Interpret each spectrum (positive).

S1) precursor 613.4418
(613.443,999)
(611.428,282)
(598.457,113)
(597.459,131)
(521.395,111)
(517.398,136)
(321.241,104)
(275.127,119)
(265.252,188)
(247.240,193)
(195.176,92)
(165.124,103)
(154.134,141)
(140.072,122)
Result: Tentative formulas, best first: C33H61N2O8+ 0.13. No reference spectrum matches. Observed at 12.7 min.

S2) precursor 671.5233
(358.279,253)
(357.276,999) (C24H37O2+)
(356.267,217)
(355.262,883) (C24H35O2+)
(337.249,339) (C24H33O+)
(309.257,346) (C23H33+)
(279.232,224) (C18H31O2+)
(215.177,174) (C16H23+)
(189.163,146) (C14H21+)
(181.119,140)
(175.146,150) (C13H19+)
(161.132,250) (C12H17+)
(147.117,230) (C11H15+)
(145.100,155) (C11H13+)
Result: [M+H]+ of C42H70O6; probably cholic acid-C18:2, CCCCCC=CCC=CCCCCCCCC(=O)OC1CCC2(C)C(C1)CC(O)C1C2CC(O)C2(C)C(C(C)CCC(=O)O)CCC12 or a near isomer. Class: Steroids and steroid derivatives. Observed at 13.5 min.

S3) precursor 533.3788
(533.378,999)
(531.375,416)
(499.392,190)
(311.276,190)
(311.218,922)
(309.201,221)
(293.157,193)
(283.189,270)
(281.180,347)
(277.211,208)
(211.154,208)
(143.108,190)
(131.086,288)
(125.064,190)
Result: Precursor loses H2S to 499.392. Fragments with one fitting formula: 131.086 C10H11+. No formula scored well. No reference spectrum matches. Observed at 12.0 min.

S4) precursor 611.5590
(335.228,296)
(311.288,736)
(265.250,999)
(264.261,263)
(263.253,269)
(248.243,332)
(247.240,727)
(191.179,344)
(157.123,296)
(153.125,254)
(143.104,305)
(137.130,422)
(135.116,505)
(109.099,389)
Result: Tentative composition C38H75O5+. Some main peaks are unassigned, so the spectrum may be mixed. Observed at 13.0 min.

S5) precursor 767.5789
(375.285,115)
(358.281,285)
(357.278,999) (C24H37O2+)
(339.265,88) (C24H35O+)
(249.181,44)
(247.173,42)
(221.152,88) (C14H21O2+)
(207.136,62) (C13H19O2+)
(201.161,47)
(195.139,50) (C12H19O2+)
(175.147,76) (C13H19+)
(161.131,80) (C12H17+)
(135.115,40)
(121.102,45) (C9H13+)
Result: Tentatively CC(CCC(=O)OC1CCC2(C)C(CCC3C2CC(O)C2(C)C(C(C)CCC(=O)O)CCC32)C1)C1CCC2C3CCC4CC(O)CCC4(C)C3CC(O)C12C or a related isomer (C48H78O7, [M+H]+). Class: Steroids and steroid derivatives. Observed at 12.2 min.
Possible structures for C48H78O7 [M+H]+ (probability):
0.12 CC(CCC(=O)OC1CCC2(C)C(C1)CC(O)C1C2CCC2(C)C(C(C)CCC(=O)O)CCC12)C1CCC2C3C(O)CC4CC(O)CCC4(C)C3CCC12C
0.08 CC(CCC(=O)OC1CCC2(C)C(CCC3C2CC(O)C2(C)C(C(C)CCC(=O)O)CCC32)C1)C1CCC2C3CCC4CC(O)CCC4(C)C3CC(O)C12C
0.03 CC(CCC(=O)O)C1CCC2C3C(O)CC4CC(OC(=O)CCC(C)C5CCC6C7CCC8CC(O)CCC8(C)C7CC(O)C56C)CCC4(C)C3CCC12C
0.03 CC(CCC(=O)OC1CCC2(C)C(C1)CC(O)C1C2CCC2(C)C(C(C)CCC(=O)O)CCC12)C1CCC2C3CC(O)C4CC(O)CCC4(C)C3CCC12C
0.03 CC(CCC(=O)OC1CC2CC(O)CCC2(C)C2CCC3(C)C(C(C)CCC(=O)O)CCC3C12)C1CCC2C3C(O)CC4CC(O)CCC4(C)C3CCC12C
0.71 other

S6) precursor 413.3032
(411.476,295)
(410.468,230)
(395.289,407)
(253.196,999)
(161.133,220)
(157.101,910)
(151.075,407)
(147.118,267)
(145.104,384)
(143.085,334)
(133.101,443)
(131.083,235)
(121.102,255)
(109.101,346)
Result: Tentative composition C27H41O3+. Observed at 12.9 min.

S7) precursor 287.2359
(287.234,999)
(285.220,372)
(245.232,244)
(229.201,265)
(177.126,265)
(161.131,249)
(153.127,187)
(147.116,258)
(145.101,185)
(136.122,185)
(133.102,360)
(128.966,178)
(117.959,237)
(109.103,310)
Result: Composition C20H31O+; not identified further. Observed at 12.9 min.

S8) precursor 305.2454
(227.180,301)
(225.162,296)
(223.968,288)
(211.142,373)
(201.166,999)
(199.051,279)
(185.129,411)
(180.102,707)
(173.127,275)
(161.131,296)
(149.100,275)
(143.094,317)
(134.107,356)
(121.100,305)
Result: No formula scored well. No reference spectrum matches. Observed at 14.2 min.

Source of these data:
The study covers: Homo sapiens, Rattus norvegicus
Acquired on: maXis
Preparation in this study: Stool extracts, C18 reversed-phase UHPLC, Bruker maXis Impact QTOF, positive polarity LC-MS/MS.
Sample: method: C18 RP-UHPLC, positive mode, Bruker maXis Impact; material: stool
Data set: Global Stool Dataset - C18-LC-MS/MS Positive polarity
